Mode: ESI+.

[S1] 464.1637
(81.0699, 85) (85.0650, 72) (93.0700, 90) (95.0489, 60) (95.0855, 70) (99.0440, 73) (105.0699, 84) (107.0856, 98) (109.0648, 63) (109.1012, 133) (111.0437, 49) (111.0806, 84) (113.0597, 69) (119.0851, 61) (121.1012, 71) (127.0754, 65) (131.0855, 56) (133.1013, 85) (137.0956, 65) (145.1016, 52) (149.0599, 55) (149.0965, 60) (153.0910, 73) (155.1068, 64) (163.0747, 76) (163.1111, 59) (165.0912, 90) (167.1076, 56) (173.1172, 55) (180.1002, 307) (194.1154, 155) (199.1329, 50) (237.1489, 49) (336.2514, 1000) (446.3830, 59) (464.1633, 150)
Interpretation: Low-mass fragments fit 173.1172 C9H17O3+, 165.0912 C10H13O2+, 155.1068 C9H15O2+, 149.0965 C10H13O+, 145.1016 C11H13+, 133.1013 C10H13+, 131.0855 C10H11+, 127.0754 C7H11O2+, 121.1012 C9H13+, 119.0851 C9H11+, 113.0597 C6H9O2+, 111.0806 C7H11O+, 109.1012 C8H13+, 109.0648 C7H9O+, 107.0856 C8H11+, 105.0699 C8H9+, 99.0440 C5H7O2+, 95.0855 C7H11+, 95.0489 C6H7O+, 93.0700 C7H9+, 85.0650 C5H9O+, 81.0699 C6H9+. Formula: undetermined. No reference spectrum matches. Retention time: 10.2 min.

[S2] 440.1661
(81.0701, 194)[C6H9+] (83.0858, 139)[C6H11+] (85.0650, 139)[C5H9O+] (89.0597, 258) (91.0542, 194)[C7H7+] (93.0701, 292)[C7H9+] (95.0492, 201)[C6H7O+] (95.0856, 905)[C7H11+] (97.0650, 153)[C6H9O+] (97.1014, 153)[C7H13+] (107.0856, 342)[C8H11+] (109.0648, 170)[C7H9O+] (109.1015, 271)[C8H13+] (111.0806, 152)[C7H11O+] (119.0858, 203)[C9H11+] (121.1012, 211)[C9H13+] (123.0804, 183)[C8H11O+] (125.0964, 189)[C8H13O+] (131.0859, 124)[C10H11+] (133.0861, 151) (133.1015, 204)[C10H13+] (135.0806, 172)[C9H11O+] (137.0959, 143)[C9H13O+] (141.0911, 405)[C8H13O2+] (143.0856, 136)[C11H11+] (147.1167, 141)[C11H15+] (149.1325, 133)[C11H17+] (153.0908, 166)[C9H13O2+] (158.1179, 1000)[C8H16NO2+] (159.0653, 141)[C7H11O4+] (159.1017, 656)[C8H15O3+] (159.1154, 137) (163.0756, 282)[C10H11O2+] (175.1478, 166)[C13H19+] (277.2144, 294) (329.1594, 141)
Interpretation: C22H31ClNO4S+; most likely C22H30ClNO4S as [M+H]+. No structure assigned. Likely class: Benzene and substituted derivatives. Retention time: 10.3 min.
Structure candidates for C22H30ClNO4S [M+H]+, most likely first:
45% Cc1cc(Cl)ccc1S(=O)(=O)NCC1C2CCC(CC2)C1C=CCCCC(=O)O
5% CC1(C)C2CC(CC=CCCCC(=O)O)C(NS(=O)(=O)c3cccc(Cl)c3)C1C2
4% CC1(C)C2CC(NS(=O)Oc3ccc(Cl)cc3)C(CC=CCCCC(=O)O)C1C2
46% none of these

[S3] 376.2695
(81.0701, 234)[C6H9+] (83.0856, 150)[C6H11+] (85.0650, 137)[C5H9O+] (93.0698, 250)[C7H9+] (95.0856, 437)[C7H11+] (97.0649, 433)[C6H9O+] (101.0599, 187)[C5H9O2+] (105.0703, 126)[C8H9+] (107.0857, 221)[C8H11+] (109.1014, 276)[C8H13+] (111.0443, 264)[C6H7O2+] (111.0806, 146)[C7H11O+] (113.0599, 144)[C6H9O2+] (119.0856, 205)[C9H11+] (121.1013, 125)[C9H13+] (123.0804, 226)[C8H11O+] (125.0960, 269)[C8H13O+] (129.0549, 261)[C6H9O3+] (133.1013, 145)[C10H13+] (135.1168, 155)[C10H15+] (137.0962, 145)[C9H13O+] (139.0754, 377)[C8H11O2+] (141.0912, 1000)[C8H13O2+] (143.0701, 169)[C7H11O3+] (155.1068, 172)[C9H15O2+] (161.0812, 144)[C7H13O4+] (163.1488, 134)[C12H19+] (173.1174, 221)[C9H17O3+] (181.1585, 120)[C12H21O+ (loss of C7H17NO5)] (206.1626, 457) (249.1815, 286) (283.1902, 324)[C16H27O4+ (loss of C3H11NO2)] (309.2084, 252) (327.2183, 125) (341.2116, 222) (341.2492, 179)
Interpretation: Best ion formula, uncertain: C19H38NO6+. Retention time: 10.4 min.

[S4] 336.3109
(81.0700, 116)[C6H9+] (83.0857, 109)[C6H11+] (85.1014, 204)[C6H13+] (86.1048, 82) (89.0598, 1000) (90.0631, 240) (93.0701, 39) (95.0856, 125)[C7H11+] (97.1014, 69)[C7H13+] (107.0702, 61)[C4H11O3+] (107.0854, 44)[C8H11+] (109.1013, 119)[C8H13+] (119.0859, 35) (121.1015, 49)[C9H13+] (123.1166, 60)[C9H15+] (133.0860, 355) (133.1005, 49)[C10H13+] (134.0893, 147) (135.1171, 33) (147.1168, 58)[C11H15+ (loss of C7H27NO4)] (151.0967, 207)[C6H15O4+ (loss of C12H27N)] (159.1169, 43) (161.1329, 60)[C12H17+ (loss of C6H25NO4)] (177.1124, 37) (178.1160, 38) (195.1228, 106) (196.1264, 101) (213.1850, 515) (245.2269, 125) (263.2368, 105) (280.2630, 104) (291.1788, 48) (291.2535, 131)[C16H35O4+ (loss of C2H7N)] (295.2096, 72) (301.2169, 53) (319.2252, 60)
Interpretation: [M+NH4]+ of C18H38O4; probably Triethylene Glycol Monododecyl Ether, CCCCCCCCCCCCOCCOCCOCCO or a near isomer. Retention time: 10.4 min.
Structure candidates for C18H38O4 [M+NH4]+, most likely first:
30% Triethylene Glycol Monododecyl Ether, CCCCCCCCCCCCOCCOCCOCCO
70% none of these

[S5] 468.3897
(83.0857, 74)[C6H11+] (85.1014, 269)[C6H13+] (89.0599, 1000) (97.1012, 57)[C7H13+] (99.1169, 47)[C7H15+] (107.0857, 42)[C8H11+] (111.0806, 55)[C7H11O+] (111.1173, 49)[C8H15+] (133.0860, 692) (143.1068, 47)[C8H15O2+] (153.0912, 60)[C9H13O2+] (177.1122, 209) (195.1225, 42)[C8H19O5+] (239.1487, 41)[C10H23O6+] (257.2471, 36) (283.1755, 338)[C12H27O7+ (loss of C12H27N)] (451.3632, 343)[C24H51O7+ (loss of NH3)]
Interpretation: C24H54NO7+; most likely C24H50O7 as [M+NH4]+. No structure assigned. Likely class: Organooxygen compounds. Retention time: 10.7 min.
Structure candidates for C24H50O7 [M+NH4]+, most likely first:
38% Hexaethylene glycol monododecyl ether, CCCCCCCCCCCCOCCOCCOCCOCCOCCOCCO
5% CCCCCCCCCCC(C)OCCOCCOCCOCCOCCOCCO (in silico)
57% none of these

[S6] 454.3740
(85.1014, 228)[C6H13+] (87.0442, 41)[C4H7O2+] (89.0599, 1000)[C4H9O2+] (97.1012, 48)[C7H13+] (117.0912, 31) (133.0861, 537)[C6H13O3+] (177.1124, 157)[C8H17O4+] (239.1494, 40) (243.2323, 79)[C15H31O2+] (283.1754, 176)[C12H27O7+ (loss of C11H25N)] (287.2581, 38) (437.3478, 251)[C23H49O7+ (loss of NH3)]
Interpretation: [M+NH4]+ of C23H48O7; a weak lead is CCCCCCCCCCCOCCOCCOCCOCCOCCOCCO or something close to it. Likely class: Organooxygen compounds. Retention time: 10.7 min.
Structure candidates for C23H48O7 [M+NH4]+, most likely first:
66% CCCCCCCCCCCOCCOCCOCCOCCOCCOCCO
34% none of these

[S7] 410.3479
(81.0701, 44)[C6H9+] (83.0855, 40)[C6H11+] (85.0650, 64)[C5H9O+] (85.1014, 377)[C6H13+] (89.0598, 1000) (93.0700, 30) (95.0491, 36) (95.0856, 41)[C7H11+] (97.0647, 38) (99.1169, 45)[C7H15+] (105.0336, 427)[C7H5O+] (105.0702, 34) (107.0854, 68)[C8H11+] (109.1012, 68)[C8H13+] (121.1010, 40)[C9H13+] (123.0439, 41)[C7H7O2+] (123.1169, 37) (131.1069, 31) (133.0860, 430) (141.1639, 33) (147.1168, 44)[C11H15+] (149.0598, 79) (151.0968, 55)[C6H15O4+] (155.1071, 40)[C9H15O2+] (163.0755, 49) (167.1070, 34) (177.1122, 111) (195.1225, 70)[C8H19O5+] (207.1018, 945) (221.1174, 169) (229.2164, 72) (239.1489, 295)[C10H23O6+ (loss of C11H25N)] (243.2320, 39) (273.2433, 37) (361.2022, 66) (393.3218, 274)[C21H45O6+ (loss of NH3)]
Interpretation: [M+NH4]+ of C21H44O6; a weak lead is 2-[2-[2-[2-(2-undecoxyethoxy)ethoxy]ethoxy]ethoxy]ethanol, CCCCCCCCCCCOCCOCCOCCOCCOCCO or something close to it. Likely class: Organooxygen compounds. Retention time: 10.7 min.
Structure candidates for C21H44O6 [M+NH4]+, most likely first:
33% 2-[2-[2-[2-(2-undecoxyethoxy)ethoxy]ethoxy]ethoxy]ethanol, CCCCCCCCCCCOCCOCCOCCOCCOCCO
67% none of these

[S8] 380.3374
(83.0858, 33) (85.1014, 327)[C6H13+] (89.0599, 1000) (95.0858, 32) (107.0705, 68)[C4H11O3+] (111.1169, 83)[C8H15+] (133.0861, 475) (147.0443, 121) (151.0966, 66)[C6H15O4+] (177.1122, 98) (195.1229, 654)[C8H19O5+ (loss of C12H27N)] (363.3110, 498)[C20H43O5+ (loss of NH3)] (380.3337, 136)[C20H46NO5+ precursor]
Interpretation: [M+NH4]+ of C20H42O5; probably 3,6,9,12-Tetraoxatetracosan-1-ol, CCCCCCCCCCCCOCCOCCOCCOCCO or a near isomer. Likely class: Organooxygen compounds. Retention time: 10.8 min.
Structure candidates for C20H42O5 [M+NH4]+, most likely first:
82% 3,6,9,12-Tetraoxatetracosan-1-ol, CCCCCCCCCCCCOCCOCCOCCOCCO
6% 2-[2-[2-[2-(3-methylundecoxy)ethoxy]ethoxy]ethoxy]ethanol, CCCCCCCCC(C)CCOCCOCCOCCOCCO
12% none of these

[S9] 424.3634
(83.0857, 102)[C6H11+] (85.1013, 1000)[C6H13+] (87.0442, 97)[C4H7O2+] (87.0806, 61)[C5H11O+] (89.0598, 773) (97.1012, 40) (99.1169, 120)[C7H15+] (103.0754, 53)[C5H11O2+] (117.0911, 107)[C6H13O2+] (131.1067, 54)[C7H15O2+] (133.0860, 132) (141.1638, 152)[C10H21+] (175.1330, 71)[C9H19O3+] (185.1901, 161)[C12H25O+] (191.1278, 36) (229.2164, 136)[C14H29O2+ (loss of C8H21NO4)] (273.2426, 269) (331.2842, 36) (407.3370, 168)[C22H47O6+ (loss of NH3)]
Interpretation: [M+NH4]+ of C22H46O6; probably Laureth-5, CCCCCCCCCCCCOCCOCCOCCOCCOCCO or a near isomer. Likely class: Organooxygen compounds. Retention time: 10.9 min.

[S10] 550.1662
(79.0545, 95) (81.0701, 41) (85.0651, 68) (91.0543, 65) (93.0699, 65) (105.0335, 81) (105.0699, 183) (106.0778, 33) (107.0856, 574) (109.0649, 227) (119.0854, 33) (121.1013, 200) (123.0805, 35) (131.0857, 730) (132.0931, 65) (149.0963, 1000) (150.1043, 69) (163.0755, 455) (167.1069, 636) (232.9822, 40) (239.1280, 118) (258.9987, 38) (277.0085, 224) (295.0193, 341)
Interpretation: Low-mass fragments fit 167.1069 C10H15O2+, 149.0963 C10H13O+, 131.0857 C10H11+, 121.1013 C9H13+, 109.0649 C7H9O+, 107.0856 C8H11+, 105.0699 C8H9+, 93.0699 C7H9+, 91.0543 C7H7+, 85.0651 C5H9O+, 79.0545 C6H7+. Tentative formulas, best first: C20H34NNaO13P+ 0.22. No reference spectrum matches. Retention time: 10.9 min.

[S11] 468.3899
(89.0598, 1000) (133.0860, 681) (177.1122, 198) (195.1228, 46)[C8H19O5+] (239.1486, 39) (283.1754, 623)[C12H27O7+ (loss of C12H27N)]
Interpretation: C24H54NO7+; most likely C24H50O7 as [M+NH4]+. No structure assigned. Likely class: Organooxygen compounds. Retention time: 10.9 min.
Structure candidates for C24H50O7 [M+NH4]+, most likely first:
38% Hexaethylene glycol monododecyl ether, CCCCCCCCCCCCOCCOCCOCCOCCOCCOCCO
5% CCCCCCCCCCC(C)OCCOCCOCCOCCOCCOCCO (in silico)
57% none of these

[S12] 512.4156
(83.0858, 32) (85.1014, 286)[C6H13+] (87.0444, 46)[C4H7O2+] (89.0598, 1000)[C4H9O2+] (93.0703, 31) (99.1167, 33) (105.0698, 53)[C8H9+] (107.0854, 50)[C8H11+] (109.1014, 48)[C8H13+] (117.0911, 39) (121.1018, 35) (125.0964, 31) (133.0860, 795)[C6H13O3+] (137.0964, 32) (149.0964, 50)[C10H13O+] (163.0750, 37) (170.1186, 39) (177.1123, 188)[C8H17O4+] (181.1013, 36) (221.1380, 36) (223.1486, 37) (239.1487, 87)[C10H23O6+] (256.2636, 48)[C16H34NO+] (257.2489, 36) (267.1749, 56) (283.1753, 38) (285.1853, 151) (327.2018, 446)[C14H31O8+ (loss of C12H27N)]
Interpretation: [M+NH4]+ of C26H54O8; a weak lead is Dodecylheptaglycol, CCCCCCCCCCCCOCCOCCOCCOCCOCCOCCOCCO or something close to it. Likely class: Organooxygen compounds. Retention time: 10.9 min.
Structure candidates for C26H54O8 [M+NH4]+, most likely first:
66% Dodecylheptaglycol, CCCCCCCCCCCCOCCOCCOCCOCCOCCOCCOCCO
34% none of these

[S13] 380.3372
(85.1013, 270)[C6H13+] (87.0806, 68)[C5H11O+] (89.0598, 871) (103.0755, 111)[C5H11O2+] (107.0703, 68)[C4H11O3+] (133.0860, 438) (141.1637, 31) (151.0966, 77)[C6H15O4+] (177.1123, 84) (195.1228, 1000)[C8H19O5+ (loss of C12H27N)] (243.2321, 150) (363.3109, 125)[C20H43O5+ (loss of NH3)]
Interpretation: [M+NH4]+ of C20H42O5; probably 3,6,9,12-Tetraoxatetracosan-1-ol, CCCCCCCCCCCCOCCOCCOCCOCCO or a near isomer. Likely class: Organooxygen compounds. Retention time: 10.9 min.
Structure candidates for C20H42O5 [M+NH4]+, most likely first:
81% 3,6,9,12-Tetraoxatetracosan-1-ol, CCCCCCCCCCCCOCCOCCOCCOCCO
6% 2-[2-[2-[2-(3-methylundecoxy)ethoxy]ethoxy]ethoxy]ethanol, CCCCCCCCC(C)CCOCCOCCOCCOCCO
13% none of these

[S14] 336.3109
(85.1013, 424)[C6H13+] (87.0806, 92)[C5H11O+] (89.0598, 738) (99.1169, 34) (103.0754, 153)[C5H11O2+] (107.0704, 48)[C4H11O3+] (133.0860, 133) (141.1639, 38) (151.0966, 1000)[C6H15O4+ (loss of C12H27N)] (185.1902, 33) (243.2321, 136)[C15H31O2+ (loss of C3H11NO2)] (319.2843, 53)[C18H39O4+ (loss of NH3)]
Interpretation: [M+NH4]+ of C18H38O4; probably Triethylene Glycol Monododecyl Ether, CCCCCCCCCCCCOCCOCCOCCO or a near isomer. Likely class: Organooxygen compounds. Retention time: 10.9 min.
Structure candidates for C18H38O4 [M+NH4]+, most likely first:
71% Triethylene Glycol Monododecyl Ether, CCCCCCCCCCCCOCCOCCOCCO
6% 2-[2-[2-(10-methylundecoxy)ethoxy]ethoxy]ethanol, CC(C)CCCCCCCCCOCCOCCOCCO
5% 2-[2-[2-(3-methylundecoxy)ethoxy]ethoxy]ethanol, CCCCCCCCC(C)CCOCCOCCOCCO
4% 2-[2-[2-(9-methylundecoxy)ethoxy]ethoxy]ethanol, CCC(C)CCCCCCCCOCCOCCOCCO
3% 2-[2-[2-(5-methylundecoxy)ethoxy]ethoxy]ethanol, CCCCCCC(C)CCCCOCCOCCOCCO
11% none of these

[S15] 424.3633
(83.0857, 55)[C6H11+] (85.1014, 985)[C6H13+] (87.0443, 39) (89.0598, 1000) (95.0857, 38) (99.1170, 91)[C7H15+] (103.0754, 63)[C5H11O2+] (109.1012, 31) (117.0913, 75)[C6H13O2+] (133.0860, 768) (141.1637, 78)[C10H21+] (151.0966, 161)[C6H15O4+] (163.0757, 32) (177.1125, 75) (185.1902, 31) (191.1276, 87)[C9H19O4+] (195.1224, 42)[C8H19O5+] (199.2056, 97)[C13H27O+] (209.1378, 75)[C9H21O5+] (221.1166, 35) (229.2164, 30) (239.1492, 563)[C10H23O6+ (loss of C12H27N)] (257.2476, 115) (407.3373, 131)[C22H47O6+ (loss of NH3)]
Interpretation: [M+NH4]+ of C22H46O6; probably Laureth-5, CCCCCCCCCCCCOCCOCCOCCOCCOCCO or a near isomer. Likely class: Organooxygen compounds. Retention time: 10.9 min.
Structure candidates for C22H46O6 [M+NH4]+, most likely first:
79% Laureth-5, CCCCCCCCCCCCOCCOCCOCCOCCOCCO
21% none of these

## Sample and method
Source given for the study: environmental samples
Instrument: Q Exactive
Study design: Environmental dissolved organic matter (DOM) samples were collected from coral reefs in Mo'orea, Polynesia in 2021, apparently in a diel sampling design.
Material: reef water dissolved organic matter
Setting: coral reef
Data set: Moorea2021 Diel PearlJam Recharge
Keywords: Coral reefs, DOM
Repository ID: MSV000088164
